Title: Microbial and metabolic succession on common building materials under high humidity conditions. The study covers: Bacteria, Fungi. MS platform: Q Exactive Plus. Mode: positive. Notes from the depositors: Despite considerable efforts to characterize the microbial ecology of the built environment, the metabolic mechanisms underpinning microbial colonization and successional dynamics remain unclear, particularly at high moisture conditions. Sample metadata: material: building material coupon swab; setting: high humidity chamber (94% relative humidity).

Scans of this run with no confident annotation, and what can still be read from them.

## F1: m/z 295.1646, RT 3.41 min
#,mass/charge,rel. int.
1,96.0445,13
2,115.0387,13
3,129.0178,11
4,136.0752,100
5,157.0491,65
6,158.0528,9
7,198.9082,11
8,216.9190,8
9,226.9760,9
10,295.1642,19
Tentative composition C15H23N2O4+.
Structure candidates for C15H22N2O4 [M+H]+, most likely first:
H-Tyr-Ile-OH, CCC(C)C(NC(=O)C(N)Cc1ccc(O)cc1)C(=O)O: 0.10
H-Tyr-Leu-OH, CC(C)CC(NC(=O)C(N)Cc1ccc(O)cc1)C(=O)O: 0.09
other: 0.81

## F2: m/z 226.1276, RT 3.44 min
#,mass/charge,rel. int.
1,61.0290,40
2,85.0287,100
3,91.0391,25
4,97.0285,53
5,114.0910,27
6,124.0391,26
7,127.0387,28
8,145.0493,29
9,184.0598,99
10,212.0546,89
Composition C8H20NO6+; not identified further. Class: Organooxygen compounds. This scan alone may not settle the call.

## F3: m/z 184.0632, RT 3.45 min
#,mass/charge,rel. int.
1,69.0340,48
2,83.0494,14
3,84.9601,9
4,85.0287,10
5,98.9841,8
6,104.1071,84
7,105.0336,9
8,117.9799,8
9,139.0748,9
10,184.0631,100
Mass differences fit SO3 to 104.1071. Tentative composition C5H14NO4S+. The call may need more than this one scan.
Structure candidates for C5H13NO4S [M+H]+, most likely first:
choline sulfate, C[N+](C)(C)CCOS(=O)(=O)[O-]: 0.43
other: 0.57

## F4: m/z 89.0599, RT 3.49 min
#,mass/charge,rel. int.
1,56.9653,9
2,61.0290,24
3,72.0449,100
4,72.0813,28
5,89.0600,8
Mass differences fit C2H4 to 61.0290. By mass alone: 61.0290 C2H5O2+. No confident formula. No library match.

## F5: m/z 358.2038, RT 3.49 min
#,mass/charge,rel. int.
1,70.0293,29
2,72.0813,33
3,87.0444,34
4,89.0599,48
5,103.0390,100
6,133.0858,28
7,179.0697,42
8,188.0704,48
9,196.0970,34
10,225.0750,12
By mass alone: 103.0390 C4H7O3+, 89.0599 C4H9O2+, 87.0444 C4H7O2+. Candidate ion formulas, none certain: C18H32NO4S+ (score 0.56, explains 81%). Top candidate: [M+H]+ of C18H31NO4S. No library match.

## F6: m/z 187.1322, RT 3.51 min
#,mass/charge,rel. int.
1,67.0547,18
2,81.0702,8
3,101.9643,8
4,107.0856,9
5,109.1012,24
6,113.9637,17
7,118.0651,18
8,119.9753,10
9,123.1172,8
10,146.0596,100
Composition C10H19O3+; not identified further. This scan alone may not settle the call. Much of the strong signal is not assigned to this ion.

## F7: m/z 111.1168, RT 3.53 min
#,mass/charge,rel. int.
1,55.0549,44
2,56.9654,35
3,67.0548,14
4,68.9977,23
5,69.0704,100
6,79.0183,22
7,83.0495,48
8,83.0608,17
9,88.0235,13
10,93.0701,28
Mass differences fit C3H6 to 69.0704, C4H8 to 55.0549. Tentative composition C8H15+.

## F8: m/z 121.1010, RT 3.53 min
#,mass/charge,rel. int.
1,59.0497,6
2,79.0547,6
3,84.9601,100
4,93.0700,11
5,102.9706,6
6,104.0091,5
Mass differences fit C2H4 to 93.0700. Composition C9H13+; not identified further. Possibly formed in the source. Much of the strong signal is not assigned to this ion.
